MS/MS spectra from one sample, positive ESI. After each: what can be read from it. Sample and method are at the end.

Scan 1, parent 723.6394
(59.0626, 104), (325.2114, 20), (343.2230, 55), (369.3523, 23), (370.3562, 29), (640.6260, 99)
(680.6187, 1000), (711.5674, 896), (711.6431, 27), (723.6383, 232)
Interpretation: Best ion formula, uncertain: C47H83N2O3+. Another ion of the same compound would help confirm this. It comes off at 9.2 min.
Peak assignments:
- m/z 680.6187 C45H80N2O2+•
- m/z 723.6383 C47H83N2O3+ precursor

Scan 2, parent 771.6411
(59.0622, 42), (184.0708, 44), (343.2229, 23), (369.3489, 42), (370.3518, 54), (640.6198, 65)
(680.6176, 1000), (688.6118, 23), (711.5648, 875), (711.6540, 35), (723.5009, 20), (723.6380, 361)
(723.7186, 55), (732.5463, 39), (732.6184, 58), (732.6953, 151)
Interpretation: Best ion formula, uncertain: C44H88N2O6P+. This scan alone may not settle the call. It comes off at 9.2 min.

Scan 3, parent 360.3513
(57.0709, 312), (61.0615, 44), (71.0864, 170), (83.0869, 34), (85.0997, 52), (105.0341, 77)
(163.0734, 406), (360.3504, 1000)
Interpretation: Low-mass fragments fit 71.0864 C5H11+, 57.0709 C4H9+. It comes off at 9.2 min.

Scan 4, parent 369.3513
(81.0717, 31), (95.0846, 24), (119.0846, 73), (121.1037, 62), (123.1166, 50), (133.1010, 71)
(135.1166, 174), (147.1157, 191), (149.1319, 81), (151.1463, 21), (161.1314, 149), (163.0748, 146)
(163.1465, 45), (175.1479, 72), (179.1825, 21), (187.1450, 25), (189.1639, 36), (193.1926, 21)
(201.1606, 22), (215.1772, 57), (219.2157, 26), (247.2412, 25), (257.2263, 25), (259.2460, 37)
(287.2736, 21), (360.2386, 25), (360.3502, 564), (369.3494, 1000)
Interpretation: Composition C27H45+; not identified further. Possibly formed in the source. It comes off at 9.2 min.

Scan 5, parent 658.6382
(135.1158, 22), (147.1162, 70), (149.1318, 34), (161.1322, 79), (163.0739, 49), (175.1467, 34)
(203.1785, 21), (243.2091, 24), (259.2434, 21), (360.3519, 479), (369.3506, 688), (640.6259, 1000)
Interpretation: Precursor loses H2O to 640.6259. Low-mass fragments fit 161.1322 C12H17+, 147.1162 C11H15+. It comes off at 9.2 min.

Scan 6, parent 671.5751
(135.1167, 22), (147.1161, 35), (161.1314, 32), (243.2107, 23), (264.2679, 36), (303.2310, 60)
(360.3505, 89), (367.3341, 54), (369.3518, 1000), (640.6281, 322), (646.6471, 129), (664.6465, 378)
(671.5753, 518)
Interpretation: Tentatively the lipid CE 20:5 (C47H74O2, [M+H]+). It comes off at 9.2 min.
Peak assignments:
- m/z 303.2310 C20H31O2+
- m/z 367.3341 C27H43+
- m/z 369.3518 C27H45+
- m/z 671.5753 C47H75O2+ precursor

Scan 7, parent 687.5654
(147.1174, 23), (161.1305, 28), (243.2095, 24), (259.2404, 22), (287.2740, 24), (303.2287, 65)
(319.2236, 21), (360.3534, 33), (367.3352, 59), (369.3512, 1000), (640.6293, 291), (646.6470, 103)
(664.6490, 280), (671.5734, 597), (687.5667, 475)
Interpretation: Best ion formula, uncertain: C45H76NaO3+. Another ion of the same compound would help confirm this. It comes off at 9.2 min.

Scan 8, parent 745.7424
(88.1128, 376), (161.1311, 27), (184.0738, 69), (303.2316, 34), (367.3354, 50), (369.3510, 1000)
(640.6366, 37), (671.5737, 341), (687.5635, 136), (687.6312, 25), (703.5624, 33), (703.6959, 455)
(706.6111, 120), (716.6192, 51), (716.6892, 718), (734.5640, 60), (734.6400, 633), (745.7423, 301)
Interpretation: Precursor loses C3H6 to 703.6959. Low-mass fragments fit 88.1128 C5H14N+. It comes off at 9.3 min.

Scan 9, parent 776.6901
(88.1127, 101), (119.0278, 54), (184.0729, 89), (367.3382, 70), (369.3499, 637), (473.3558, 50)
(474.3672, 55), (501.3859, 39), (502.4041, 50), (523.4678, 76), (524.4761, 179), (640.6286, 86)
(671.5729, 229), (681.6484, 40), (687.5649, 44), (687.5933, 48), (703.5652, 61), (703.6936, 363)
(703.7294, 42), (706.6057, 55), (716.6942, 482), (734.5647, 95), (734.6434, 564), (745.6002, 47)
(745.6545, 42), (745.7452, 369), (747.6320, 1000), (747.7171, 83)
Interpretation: Precursor loses C3H6 to 734.6434. Low-mass fragments fit 88.1127 C5H14N+. It comes off at 9.3 min.

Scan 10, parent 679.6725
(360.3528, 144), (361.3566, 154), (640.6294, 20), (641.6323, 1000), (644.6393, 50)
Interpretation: Reads as inorganic or metal-containing ion. It comes off at 9.3 min.

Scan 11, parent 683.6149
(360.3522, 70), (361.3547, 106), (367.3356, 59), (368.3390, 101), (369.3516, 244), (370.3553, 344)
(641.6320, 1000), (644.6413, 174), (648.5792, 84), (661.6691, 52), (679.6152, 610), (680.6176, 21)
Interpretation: Best ion formula, uncertain: C45H80NO3+. What was isolated is the M+1 isotope of that ion. It comes off at 9.3 min.

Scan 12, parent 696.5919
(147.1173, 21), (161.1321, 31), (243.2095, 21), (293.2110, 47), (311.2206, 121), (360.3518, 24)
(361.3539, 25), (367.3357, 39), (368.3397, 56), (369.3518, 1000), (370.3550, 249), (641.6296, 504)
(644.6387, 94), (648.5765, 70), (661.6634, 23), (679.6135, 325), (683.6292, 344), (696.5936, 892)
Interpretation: Best ion formula, uncertain: C45H78NO4+. This scan alone may not settle the call. It comes off at 9.3 min.

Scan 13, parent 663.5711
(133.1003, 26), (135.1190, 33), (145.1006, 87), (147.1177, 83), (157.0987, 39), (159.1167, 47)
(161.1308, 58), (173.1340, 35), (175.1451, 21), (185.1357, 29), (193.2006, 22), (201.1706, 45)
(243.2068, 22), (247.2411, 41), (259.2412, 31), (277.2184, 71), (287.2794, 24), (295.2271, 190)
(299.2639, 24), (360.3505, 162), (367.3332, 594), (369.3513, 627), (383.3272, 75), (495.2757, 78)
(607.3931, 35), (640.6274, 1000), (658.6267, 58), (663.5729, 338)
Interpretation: Best ion formula, uncertain: C45H75O3+. It comes off at 9.4 min.
Peak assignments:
- m/z 145.1006 C11H13+
- m/z 147.1177 C11H15+
- m/z 159.1167 C12H15+
- m/z 247.2411 C18H31+
- m/z 295.2271 C18H31O3+
- m/z 367.3332 C27H43+
- m/z 369.3513 C27H45+
- m/z 663.5729 C45H75O3+ precursor

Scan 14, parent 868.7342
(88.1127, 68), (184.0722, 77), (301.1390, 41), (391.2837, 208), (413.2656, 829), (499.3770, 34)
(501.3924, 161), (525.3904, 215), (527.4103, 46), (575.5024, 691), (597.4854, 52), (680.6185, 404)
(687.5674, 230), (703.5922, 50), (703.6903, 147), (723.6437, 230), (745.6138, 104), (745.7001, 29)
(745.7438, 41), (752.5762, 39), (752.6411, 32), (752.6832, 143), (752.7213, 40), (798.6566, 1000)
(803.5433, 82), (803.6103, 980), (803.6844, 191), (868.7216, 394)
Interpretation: Best ion formula, uncertain: C55H98NO6+. Likely class: Glycerolipids. It comes off at 9.4 min.
Peak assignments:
- m/z 391.2837 C24H39O4+
- m/z 413.2656 C26H37O4+
- m/z 501.3924 C32H53O4+
- m/z 525.3904 C34H53O4+
- m/z 527.4103 C34H55O4+
- m/z 575.5024 C37H67O4+
- m/z 597.4854 C39H65O4+
- m/z 680.6185 C42H82NO5+ loss of C13H16O
- m/z 723.6437 C52H83O+ loss of C3H15NO5
- m/z 798.6566 C50H88NO6+ loss of C5H10

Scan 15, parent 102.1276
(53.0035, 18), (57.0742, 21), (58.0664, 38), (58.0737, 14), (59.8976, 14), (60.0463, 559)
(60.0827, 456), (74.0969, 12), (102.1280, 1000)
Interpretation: Best ion formula, uncertain: C6H16N+. It comes off at 9.5 min.

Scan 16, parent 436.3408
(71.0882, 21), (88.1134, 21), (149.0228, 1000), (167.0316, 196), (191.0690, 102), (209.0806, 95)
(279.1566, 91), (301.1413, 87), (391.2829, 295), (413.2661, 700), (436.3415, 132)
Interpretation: C26H46NO4+; most likely C26H42O4 as [M+NH4]+. No structure assigned. This scan alone may not settle the call. It comes off at 9.5 min.
Peak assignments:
- m/z 149.0228 C8H5O3+
- m/z 191.0690 C11H11O3+
- m/z 209.0806 C11H13O4+
- m/z 391.2829 C24H39O4+ loss of C2H7N
- m/z 436.3415 C26H46NO4+ precursor

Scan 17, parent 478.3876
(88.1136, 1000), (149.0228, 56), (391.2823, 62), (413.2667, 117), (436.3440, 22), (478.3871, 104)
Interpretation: Best ion formula, uncertain: C29H52NO4+. This scan alone may not settle the call. Much of the strong signal is not assigned to this ion. It comes off at 9.5 min.

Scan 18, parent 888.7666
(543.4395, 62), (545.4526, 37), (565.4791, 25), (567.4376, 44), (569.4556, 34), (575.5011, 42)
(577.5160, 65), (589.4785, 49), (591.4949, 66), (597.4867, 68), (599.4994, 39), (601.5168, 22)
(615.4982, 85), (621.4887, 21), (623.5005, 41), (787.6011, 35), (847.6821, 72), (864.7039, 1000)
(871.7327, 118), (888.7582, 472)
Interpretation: Best ion formula, uncertain: C55H102NO7+. This scan alone may not settle the call. Much of the strong signal is not assigned to this ion. It comes off at 9.6 min.

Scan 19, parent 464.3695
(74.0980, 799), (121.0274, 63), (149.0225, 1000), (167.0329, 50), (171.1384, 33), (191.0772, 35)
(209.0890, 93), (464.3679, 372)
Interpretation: Best ion formula, uncertain: C28H50NO4+. It comes off at 9.6 min.
Peak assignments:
- m/z 121.0274 C7H5O2+
- m/z 149.0225 C8H5O3+
- m/z 167.0329 C8H7O4+
- m/z 464.3679 C28H50NO4+ precursor

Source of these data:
Organism or sample type: Homo sapiens
Material: plasma
Project: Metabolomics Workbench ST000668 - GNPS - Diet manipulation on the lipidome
